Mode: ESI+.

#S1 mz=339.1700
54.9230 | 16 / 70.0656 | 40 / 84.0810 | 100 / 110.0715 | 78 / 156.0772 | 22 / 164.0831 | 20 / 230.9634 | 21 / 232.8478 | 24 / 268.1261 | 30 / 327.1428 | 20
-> Low-mass fragments fit 110.0715 C5H8N3+, 84.0810 C5H10N+, 70.0656 C4H8N+. Possible markers: 110.0715 (histidine immonium), 84.0810 (lysine or pipecolate immonium), 70.0656 (proline immonium). RT = 0.6 min

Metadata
Source: Rattus norvegicus
Instrument: Q Exactive
Study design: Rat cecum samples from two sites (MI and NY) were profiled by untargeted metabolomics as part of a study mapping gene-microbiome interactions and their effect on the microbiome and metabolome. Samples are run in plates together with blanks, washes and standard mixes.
Material: cecum
Extract: 50% MeOH
Setting: site MI
Method: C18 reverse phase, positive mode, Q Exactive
Title: CMI - SEED - Cecum Metabolomics
